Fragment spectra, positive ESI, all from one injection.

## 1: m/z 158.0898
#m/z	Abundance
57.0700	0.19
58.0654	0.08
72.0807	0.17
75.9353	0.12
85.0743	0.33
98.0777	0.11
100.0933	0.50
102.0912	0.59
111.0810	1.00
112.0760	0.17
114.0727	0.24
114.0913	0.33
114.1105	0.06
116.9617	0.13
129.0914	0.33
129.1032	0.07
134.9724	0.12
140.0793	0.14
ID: Fragments with one fitting formula: 58.0654 C3H8N+. The spectrum may be mixed. RT 313 s. CE 40.

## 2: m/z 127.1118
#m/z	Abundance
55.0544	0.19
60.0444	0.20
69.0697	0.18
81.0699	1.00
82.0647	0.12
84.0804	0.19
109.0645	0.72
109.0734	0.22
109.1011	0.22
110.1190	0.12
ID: Losses from the precursor: H2O to 109.1011, C2H6O to 81.0699. Fragments with one fitting formula: 109.1011 C8H13+, 84.0804 C5H10N+, 82.0647 C5H8N+, 81.0699 C6H9+, 69.0697 C5H9+, 55.0544 C4H7+. Often a marker: 84.0804 (lysine or pipecolate immonium); isomers are possible. RT 318 s. CE 40.

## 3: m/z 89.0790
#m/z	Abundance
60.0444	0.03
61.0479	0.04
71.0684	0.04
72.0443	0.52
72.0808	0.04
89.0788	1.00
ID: Unknown. RT 319 s. CE 40.

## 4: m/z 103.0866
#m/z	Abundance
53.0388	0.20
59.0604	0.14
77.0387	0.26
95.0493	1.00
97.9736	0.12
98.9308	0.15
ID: Ion formula C4H11N2O+; adduct and structure open. Another ion of the same compound would help confirm this. The spectrum may be mixed. RT 321 s. CE 40.

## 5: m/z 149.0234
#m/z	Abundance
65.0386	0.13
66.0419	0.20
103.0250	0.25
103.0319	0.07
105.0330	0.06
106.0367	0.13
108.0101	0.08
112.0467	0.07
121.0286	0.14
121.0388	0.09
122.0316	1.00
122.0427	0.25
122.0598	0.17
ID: Ion formula probably C8H5O3+. Much of the strong signal is not assigned to this ion. RT 321 s. CE 40.

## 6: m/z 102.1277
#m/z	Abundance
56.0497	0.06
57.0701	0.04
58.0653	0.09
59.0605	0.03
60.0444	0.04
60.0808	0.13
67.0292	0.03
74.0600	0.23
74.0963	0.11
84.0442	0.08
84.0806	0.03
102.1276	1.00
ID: Ion formula C6H16N+; adduct and structure open. The spectrum may be mixed. RT 324 s. CE 40.

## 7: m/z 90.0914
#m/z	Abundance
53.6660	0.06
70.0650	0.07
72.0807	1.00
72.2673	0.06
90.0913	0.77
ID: Ion formula C4H12NO+; adduct and structure open. Likely class: Organonitrogen compounds. May be an in-source fragment. RT 325 s. CE 40.
Assigned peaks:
- 90.0913 precursor
- 72.0807 C4H10N+ (H2O lost)

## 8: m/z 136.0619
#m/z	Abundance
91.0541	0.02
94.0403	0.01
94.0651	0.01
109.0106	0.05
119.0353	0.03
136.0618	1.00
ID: Ion formula C5H6N5+; adduct and structure open. May be an in-source fragment. The spectrum may be mixed. RT 326 s. CE 40.

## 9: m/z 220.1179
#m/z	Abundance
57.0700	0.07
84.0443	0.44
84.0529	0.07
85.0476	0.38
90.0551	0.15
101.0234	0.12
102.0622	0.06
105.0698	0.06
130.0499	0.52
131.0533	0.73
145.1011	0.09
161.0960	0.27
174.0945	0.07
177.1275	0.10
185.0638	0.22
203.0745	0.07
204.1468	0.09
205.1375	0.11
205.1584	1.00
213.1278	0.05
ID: Ion formula C9H18NO5+; adduct and structure open. Much of the strong signal is not assigned to this ion. RT 327 s. CE 40.

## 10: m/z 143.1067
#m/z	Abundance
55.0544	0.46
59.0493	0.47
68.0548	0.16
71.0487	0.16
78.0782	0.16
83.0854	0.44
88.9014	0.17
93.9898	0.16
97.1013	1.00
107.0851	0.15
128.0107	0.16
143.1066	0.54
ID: Ion C8H15O2+, likely [M+H]+ of C8H14O2; structure open. RT 329 s. CE 40.
Assigned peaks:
- 143.1066 precursor
- 107.0851 C8H11+ (2 H2O lost)
- 97.1013 C7H13+ (CH2O2 lost)
- 83.0854 C6H11+ (C2H4O2 lost)
- 71.0487 C4H7O+ (C4H8O lost)
- 59.0493 C3H7O+ (C5H8O lost)
- 55.0544 C4H7+ (C4H8O2 lost)

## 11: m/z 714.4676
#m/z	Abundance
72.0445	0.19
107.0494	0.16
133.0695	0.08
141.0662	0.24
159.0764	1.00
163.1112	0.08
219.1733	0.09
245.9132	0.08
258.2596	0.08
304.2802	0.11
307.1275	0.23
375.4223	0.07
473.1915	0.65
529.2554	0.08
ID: Likely Antioxidant 697, CC(C)(C)c1cc(CCC(=O)OCCNC(=O)C(=O)NCCOC(=O)CCc2cc(C(C)(C)C)c(O)c(C(C)(C)C)c2)cc(C(C)(C)C)c1O (C40H60N2O8, [M+NH4]+). Likely class: Carboxylic acids and derivatives. RT 333 s. CE 40.
Ranked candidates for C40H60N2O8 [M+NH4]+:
- 0.86 Antioxidant 697, CC(C)(C)c1cc(CCC(=O)OCCNC(=O)C(=O)NCCOC(=O)CCc2cc(C(C)(C)C)c(O)c(C(C)(C)C)c2)cc(C(C)(C)C)c1O
- 0.14 something else
Assigned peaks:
- 529.2554 C28H37N2O8+
- 473.1915 C24H29N2O8+
- 307.1275 C15H19N2O5+
- 219.1733 C15H23O+ (piece *Cc1cc(C(C)(C)C)c(O)c(C(C)(C)C)c1)
- 163.1112 C11H15O+
- 159.0764 C6H11N2O3+
- 141.0662 C6H9N2O2+
- 107.0494 C7H7O+ hydroxybenzyl
- 72.0445 C3H6NO+

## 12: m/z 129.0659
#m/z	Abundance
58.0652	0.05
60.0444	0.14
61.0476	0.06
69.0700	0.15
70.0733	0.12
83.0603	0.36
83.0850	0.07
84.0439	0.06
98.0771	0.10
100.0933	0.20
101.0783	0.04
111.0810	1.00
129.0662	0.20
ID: Ion C5H9N2O2+, likely [M+H]+ of C5H8N2O2; structure open. The spectrum may be mixed. RT 334 s. CE 40.

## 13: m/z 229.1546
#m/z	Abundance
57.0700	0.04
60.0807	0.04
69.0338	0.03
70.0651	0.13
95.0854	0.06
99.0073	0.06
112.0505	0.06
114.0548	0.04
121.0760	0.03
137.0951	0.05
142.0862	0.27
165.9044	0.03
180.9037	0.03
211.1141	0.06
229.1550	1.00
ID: Ion formula probably C11H21N2O3+. The call may need more than this one scan. RT 335 s. CE 40.
Assigned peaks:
- 229.1550 precursor
- 142.0862 C7H12NO2+ (C4H9NO lost)
- 137.0951 C9H13O+ (C2H8N2O2 lost)
- 121.0760 C7H9N2+
- 114.0548 C5H8NO2+
- 99.0073 C4H3O3+
- 95.0854 C7H11+
- 70.0651 C4H8N+
- 69.0338 C4H5O+
- 60.0807 C3H10N+
- 57.0700 C4H9+

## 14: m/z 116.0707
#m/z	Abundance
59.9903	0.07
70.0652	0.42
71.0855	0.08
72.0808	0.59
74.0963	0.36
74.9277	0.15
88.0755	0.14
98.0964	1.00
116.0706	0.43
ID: Ion C5H10NO2+, likely [M+H]+ of C5H9NO2; structure open. The spectrum may be mixed. RT 336 s. CE 40.

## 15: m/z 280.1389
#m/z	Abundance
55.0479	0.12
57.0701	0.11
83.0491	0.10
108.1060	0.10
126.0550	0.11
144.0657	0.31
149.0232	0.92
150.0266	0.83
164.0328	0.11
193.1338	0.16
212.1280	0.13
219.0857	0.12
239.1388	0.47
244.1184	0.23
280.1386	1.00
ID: Ion formula probably C11H22NO7+. The call may need more than this one scan. RT 336 s. CE 40.

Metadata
Instrument: Thermo Q Exactive HF-X Orbitrap
Method: data-dependent MS/MS, positive mode
Run type: pooled QC
Run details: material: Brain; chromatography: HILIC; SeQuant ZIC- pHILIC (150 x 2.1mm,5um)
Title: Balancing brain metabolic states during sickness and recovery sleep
